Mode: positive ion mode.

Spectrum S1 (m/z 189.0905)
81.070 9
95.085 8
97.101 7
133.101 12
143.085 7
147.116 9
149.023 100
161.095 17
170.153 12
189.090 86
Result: Ion formula C12H13O2+; adduct and structure open. Observed at 8.0 min.

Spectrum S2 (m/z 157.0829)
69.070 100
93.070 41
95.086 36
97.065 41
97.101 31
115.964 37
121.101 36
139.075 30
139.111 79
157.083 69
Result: Tentative composition C6H14NaO3+. A better scan would help confirm this. Some main peaks are unassigned, so the spectrum may be mixed. Observed at 8.0 min.

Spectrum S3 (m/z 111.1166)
55.055 29 C4H7+ (C4H8 lost)
56.965 25
67.055 7 C5H7+ (C3H8 lost)
69.070 100 C5H9+ (C3H6 lost)
79.018 32
83.050 15
88.024 18
91.055 8
93.070 19
97.010 7
Result: Ion formula C8H15+; adduct and structure open. A better scan would help confirm this. Observed at 8.1 min.

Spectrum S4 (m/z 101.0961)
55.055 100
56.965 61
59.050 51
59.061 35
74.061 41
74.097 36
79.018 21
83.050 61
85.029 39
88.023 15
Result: Tentative composition C6H13O+. A better scan would help confirm this. Observed at 8.2 min.

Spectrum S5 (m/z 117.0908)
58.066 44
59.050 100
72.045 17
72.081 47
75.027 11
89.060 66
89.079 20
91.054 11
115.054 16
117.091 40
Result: Tentative composition C6H13O2+. Observed at 8.2 min.

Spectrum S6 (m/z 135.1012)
59.050 7 C3H7O+ (C3H8O2 lost)
73.065 100 C4H9O+ (piece *CCOCC)
89.060 24 C4H9O2+ (C2H6O lost)
93.070 5
107.085 5
Result: Likely 2-(2-Ethoxyethoxy)ethanol, CCOCCOCCO (C6H14O3, [M+H]+). Likely class: Organooxygen compounds. Observed at 8.9 min.
Possible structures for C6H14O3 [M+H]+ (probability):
- 2-(2-Ethoxyethoxy)ethanol, CCOCCOCCO 0.80
- not listed 0.20

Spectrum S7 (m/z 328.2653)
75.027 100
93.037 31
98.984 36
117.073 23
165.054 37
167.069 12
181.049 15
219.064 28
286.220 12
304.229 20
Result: Mass differences fit C3H6 to 286.220. Observed at 8.9 min.

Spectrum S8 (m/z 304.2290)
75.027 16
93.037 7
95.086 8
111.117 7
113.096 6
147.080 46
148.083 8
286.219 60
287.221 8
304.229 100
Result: Formula candidates: C16H34NO2S+ (71% of fragment height). Mass differences fit H2O to 286.219. Small ions: 113.096 C7H13O+, 111.117 C8H15+, 95.086 C7H11+. Observed at 9.7 min.

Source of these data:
Organisms in the study include: Bacteria, Fungi
Acquired on: Q Exactive Plus
Study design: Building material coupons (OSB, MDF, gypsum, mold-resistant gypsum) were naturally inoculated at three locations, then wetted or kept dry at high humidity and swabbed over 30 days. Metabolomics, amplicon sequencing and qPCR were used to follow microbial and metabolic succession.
Material: building material coupon swab
Setting: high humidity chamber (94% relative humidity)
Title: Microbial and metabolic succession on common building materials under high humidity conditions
Keywords: metabolomics, built environment
Repository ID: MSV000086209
